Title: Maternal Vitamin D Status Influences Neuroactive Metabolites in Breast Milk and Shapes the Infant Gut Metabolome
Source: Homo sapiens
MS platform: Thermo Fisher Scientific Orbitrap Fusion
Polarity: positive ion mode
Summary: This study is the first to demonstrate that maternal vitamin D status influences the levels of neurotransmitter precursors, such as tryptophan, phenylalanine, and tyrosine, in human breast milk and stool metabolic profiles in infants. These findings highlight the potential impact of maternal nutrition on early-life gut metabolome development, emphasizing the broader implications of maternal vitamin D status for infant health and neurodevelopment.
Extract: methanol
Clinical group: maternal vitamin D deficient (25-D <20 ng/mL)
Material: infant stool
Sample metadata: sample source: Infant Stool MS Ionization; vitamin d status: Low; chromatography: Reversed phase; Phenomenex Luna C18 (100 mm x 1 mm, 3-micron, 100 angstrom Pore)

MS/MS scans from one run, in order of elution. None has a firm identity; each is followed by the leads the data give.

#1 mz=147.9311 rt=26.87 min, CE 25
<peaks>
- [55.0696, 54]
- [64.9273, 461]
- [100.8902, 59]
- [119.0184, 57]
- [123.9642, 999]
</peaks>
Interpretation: Likely inorganic or metal-containing ion. Confidence 0.65.

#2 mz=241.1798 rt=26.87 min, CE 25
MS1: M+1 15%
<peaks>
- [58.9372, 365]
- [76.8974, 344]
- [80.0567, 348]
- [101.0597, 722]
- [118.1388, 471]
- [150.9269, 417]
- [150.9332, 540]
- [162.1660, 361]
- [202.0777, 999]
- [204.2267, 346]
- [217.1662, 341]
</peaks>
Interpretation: Ion formula C14H25O3+; adduct and structure open. Another ion of the same compound would help confirm this. Much of the strong signal is not assigned to this ion.

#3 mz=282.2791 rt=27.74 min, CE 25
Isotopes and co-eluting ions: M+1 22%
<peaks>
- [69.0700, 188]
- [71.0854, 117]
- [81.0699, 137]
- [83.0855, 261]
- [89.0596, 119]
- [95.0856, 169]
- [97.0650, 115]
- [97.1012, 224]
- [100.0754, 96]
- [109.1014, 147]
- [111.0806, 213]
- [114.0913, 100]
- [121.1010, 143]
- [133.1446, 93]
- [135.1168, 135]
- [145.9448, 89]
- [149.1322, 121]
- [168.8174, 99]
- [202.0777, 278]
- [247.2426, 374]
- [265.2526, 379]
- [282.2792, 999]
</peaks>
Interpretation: Tentatively the lipid FA 18:1 amide (C18H35NO, [M+H]+). Confidence 0.51.
Annotated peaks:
- 69.0700: C5H9+
- 71.0854: C5H11+
- 81.0699: C6H9+
- 83.0855: C6H11+
- 95.0856: C7H11+
- 97.0650: C6H9O+
- 97.1012: C7H13+
- 100.0754: C5H10NO+
- 109.1014: C8H13+
- 111.0806: C7H11O+
- 114.0913: C6H12NO+
- 121.1010: C9H13+
- 135.1168: C10H15+
- 149.1322: C11H17+
- 247.2426: C18H31+ loss of H2O + NH3
- 265.2526: C18H33O+ loss of NH3
- 282.2792: precursor

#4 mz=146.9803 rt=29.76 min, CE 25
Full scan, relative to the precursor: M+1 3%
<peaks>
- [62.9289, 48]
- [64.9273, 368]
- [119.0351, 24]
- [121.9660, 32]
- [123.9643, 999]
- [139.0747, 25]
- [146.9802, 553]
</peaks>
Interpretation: Likely inorganic or metal-containing ion. Confidence 0.80.

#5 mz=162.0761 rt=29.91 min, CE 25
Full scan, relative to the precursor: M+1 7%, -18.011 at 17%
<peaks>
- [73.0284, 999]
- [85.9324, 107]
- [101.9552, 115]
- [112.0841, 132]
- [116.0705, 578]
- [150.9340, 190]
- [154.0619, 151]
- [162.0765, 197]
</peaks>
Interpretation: Ion formula C6H12NO4+; adduct and structure open. A better scan would help confirm this. Confidence 0.97.
Annotated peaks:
- 73.0284: C3H5O2+ loss of C3H7NO2
- 116.0705: C5H10NO2+ loss of CH2O2
- 162.0765: precursor

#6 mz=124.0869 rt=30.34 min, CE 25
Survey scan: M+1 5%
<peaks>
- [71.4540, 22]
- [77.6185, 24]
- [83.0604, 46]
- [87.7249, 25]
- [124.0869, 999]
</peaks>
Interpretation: Ion formula C6H10N3+; adduct and structure open. A better scan would help confirm this.

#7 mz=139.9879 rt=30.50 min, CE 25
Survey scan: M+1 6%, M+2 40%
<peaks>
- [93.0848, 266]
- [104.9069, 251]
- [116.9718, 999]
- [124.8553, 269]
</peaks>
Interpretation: Likely inorganic or metal-containing ion. Confidence 0.65.

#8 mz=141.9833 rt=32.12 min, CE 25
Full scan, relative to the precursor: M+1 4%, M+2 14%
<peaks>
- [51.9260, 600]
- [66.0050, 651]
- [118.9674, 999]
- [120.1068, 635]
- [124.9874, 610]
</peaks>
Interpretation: Likely inorganic or metal-containing ion. Confidence 0.65.

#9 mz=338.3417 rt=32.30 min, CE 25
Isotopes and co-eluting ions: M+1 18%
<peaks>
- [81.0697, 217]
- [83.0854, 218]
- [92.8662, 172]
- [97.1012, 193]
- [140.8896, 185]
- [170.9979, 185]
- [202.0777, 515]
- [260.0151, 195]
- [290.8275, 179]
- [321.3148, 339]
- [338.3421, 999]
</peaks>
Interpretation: Ion formula probably C22H44NO+.

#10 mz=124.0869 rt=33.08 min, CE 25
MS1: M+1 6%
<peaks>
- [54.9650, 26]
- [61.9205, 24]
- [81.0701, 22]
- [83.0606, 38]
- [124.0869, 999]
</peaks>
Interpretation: Ion formula C6H10N3+; adduct and structure open.

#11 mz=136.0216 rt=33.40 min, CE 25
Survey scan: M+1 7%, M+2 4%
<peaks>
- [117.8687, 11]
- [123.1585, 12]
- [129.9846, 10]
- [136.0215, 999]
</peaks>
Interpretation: Ion formula probably C7H6NS+.

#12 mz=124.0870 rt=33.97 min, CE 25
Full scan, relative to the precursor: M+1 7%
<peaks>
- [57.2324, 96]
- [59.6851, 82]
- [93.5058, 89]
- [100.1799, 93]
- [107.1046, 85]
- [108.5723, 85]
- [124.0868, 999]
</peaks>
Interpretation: Ion formula C6H10N3+; adduct and structure open. A better scan would help confirm this.

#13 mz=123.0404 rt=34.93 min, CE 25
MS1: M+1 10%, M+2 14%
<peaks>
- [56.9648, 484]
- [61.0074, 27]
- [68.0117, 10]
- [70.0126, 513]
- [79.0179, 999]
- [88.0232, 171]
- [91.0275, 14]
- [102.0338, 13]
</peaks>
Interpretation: Reads as magnesium adduct ion (MgC4H7N2O+). Confidence 0.75.

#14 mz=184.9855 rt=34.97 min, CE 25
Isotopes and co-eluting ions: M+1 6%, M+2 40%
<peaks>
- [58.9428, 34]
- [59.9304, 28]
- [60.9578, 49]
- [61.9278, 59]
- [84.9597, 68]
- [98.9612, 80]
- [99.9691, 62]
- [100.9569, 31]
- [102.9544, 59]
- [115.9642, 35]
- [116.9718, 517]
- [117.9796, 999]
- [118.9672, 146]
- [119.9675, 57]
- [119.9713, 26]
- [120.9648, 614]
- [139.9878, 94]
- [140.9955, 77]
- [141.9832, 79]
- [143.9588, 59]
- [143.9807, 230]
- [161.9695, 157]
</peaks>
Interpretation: Likely inorganic or metal-containing ion. Confidence 0.80.

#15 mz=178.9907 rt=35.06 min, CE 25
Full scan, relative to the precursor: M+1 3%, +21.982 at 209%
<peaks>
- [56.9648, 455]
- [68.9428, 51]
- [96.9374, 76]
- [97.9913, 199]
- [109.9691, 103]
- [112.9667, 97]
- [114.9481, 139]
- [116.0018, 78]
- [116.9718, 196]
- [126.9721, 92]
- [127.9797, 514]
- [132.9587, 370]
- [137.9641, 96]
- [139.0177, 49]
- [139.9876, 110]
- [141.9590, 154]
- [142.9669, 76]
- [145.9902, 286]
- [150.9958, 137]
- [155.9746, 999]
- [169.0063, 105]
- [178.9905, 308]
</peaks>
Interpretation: Likely inorganic or metal-containing ion. Confidence 0.80.

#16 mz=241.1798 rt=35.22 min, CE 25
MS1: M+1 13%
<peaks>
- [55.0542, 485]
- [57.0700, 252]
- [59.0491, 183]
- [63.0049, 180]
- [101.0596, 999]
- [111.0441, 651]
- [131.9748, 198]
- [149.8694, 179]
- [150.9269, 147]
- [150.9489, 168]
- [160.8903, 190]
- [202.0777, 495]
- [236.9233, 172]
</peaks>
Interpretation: Ion formula probably C14H25O3+. Confidence 0.55.
Annotated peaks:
- 55.0542: C4H7+
- 57.0700: C4H9+
- 59.0491: C3H7O+
- 101.0596: C5H9O2+
- 111.0441: C6H7O2+

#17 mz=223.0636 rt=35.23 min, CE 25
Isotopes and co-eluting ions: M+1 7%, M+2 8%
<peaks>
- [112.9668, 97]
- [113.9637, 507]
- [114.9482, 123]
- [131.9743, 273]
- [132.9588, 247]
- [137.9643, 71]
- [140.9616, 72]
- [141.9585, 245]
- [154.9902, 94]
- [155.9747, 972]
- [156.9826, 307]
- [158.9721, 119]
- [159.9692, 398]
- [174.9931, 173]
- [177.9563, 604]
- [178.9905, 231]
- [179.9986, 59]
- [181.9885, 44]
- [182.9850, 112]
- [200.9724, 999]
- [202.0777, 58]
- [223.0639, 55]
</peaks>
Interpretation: Likely inorganic or metal-containing ion. Confidence 0.80.

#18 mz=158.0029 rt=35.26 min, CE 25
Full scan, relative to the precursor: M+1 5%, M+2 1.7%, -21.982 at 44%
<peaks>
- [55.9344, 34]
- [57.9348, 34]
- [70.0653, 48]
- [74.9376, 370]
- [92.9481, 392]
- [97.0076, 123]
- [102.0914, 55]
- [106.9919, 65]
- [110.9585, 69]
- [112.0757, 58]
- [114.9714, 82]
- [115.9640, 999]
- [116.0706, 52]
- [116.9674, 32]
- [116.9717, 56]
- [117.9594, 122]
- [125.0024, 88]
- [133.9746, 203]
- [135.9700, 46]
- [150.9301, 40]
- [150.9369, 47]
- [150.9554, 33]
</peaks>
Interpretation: Likely inorganic or metal-containing ion. Confidence 0.80.

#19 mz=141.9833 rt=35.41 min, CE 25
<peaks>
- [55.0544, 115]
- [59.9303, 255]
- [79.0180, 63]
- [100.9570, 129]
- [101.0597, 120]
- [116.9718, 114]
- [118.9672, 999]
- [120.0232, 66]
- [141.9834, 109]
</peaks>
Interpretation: Fragments with one fitting formula: 79.0180 C5H3O+. No confident formula. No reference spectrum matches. The spectrum may be mixed.

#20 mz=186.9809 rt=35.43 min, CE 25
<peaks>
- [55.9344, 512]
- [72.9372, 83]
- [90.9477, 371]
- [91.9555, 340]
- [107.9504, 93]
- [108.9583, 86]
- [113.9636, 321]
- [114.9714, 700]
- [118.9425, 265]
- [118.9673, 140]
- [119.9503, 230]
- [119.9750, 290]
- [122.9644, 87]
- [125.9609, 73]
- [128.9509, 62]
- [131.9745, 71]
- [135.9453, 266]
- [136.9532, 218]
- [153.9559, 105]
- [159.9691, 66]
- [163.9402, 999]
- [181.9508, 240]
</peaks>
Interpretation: Likely inorganic or metal-containing ion. Confidence 0.80. The spectrum may be mixed.

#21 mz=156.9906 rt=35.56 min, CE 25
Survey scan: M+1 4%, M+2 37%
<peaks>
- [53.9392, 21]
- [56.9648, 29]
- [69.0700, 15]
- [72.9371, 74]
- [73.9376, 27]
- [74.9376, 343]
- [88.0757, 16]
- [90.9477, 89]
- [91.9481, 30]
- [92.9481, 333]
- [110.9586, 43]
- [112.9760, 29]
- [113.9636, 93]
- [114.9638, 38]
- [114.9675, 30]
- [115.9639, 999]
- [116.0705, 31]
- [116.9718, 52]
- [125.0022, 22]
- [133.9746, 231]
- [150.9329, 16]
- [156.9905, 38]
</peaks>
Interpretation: Likely inorganic or metal-containing ion. Confidence 0.80.

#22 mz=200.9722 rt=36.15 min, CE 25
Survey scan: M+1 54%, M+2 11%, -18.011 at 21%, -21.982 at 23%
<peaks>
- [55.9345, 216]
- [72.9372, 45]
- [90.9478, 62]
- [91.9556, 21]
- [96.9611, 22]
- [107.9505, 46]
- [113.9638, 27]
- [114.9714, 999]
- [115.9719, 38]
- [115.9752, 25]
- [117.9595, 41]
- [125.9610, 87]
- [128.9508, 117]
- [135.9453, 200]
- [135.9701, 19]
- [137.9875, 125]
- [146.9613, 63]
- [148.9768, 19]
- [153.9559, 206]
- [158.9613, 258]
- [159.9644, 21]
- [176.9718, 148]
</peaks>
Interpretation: Likely inorganic or metal-containing ion. Confidence 0.80.
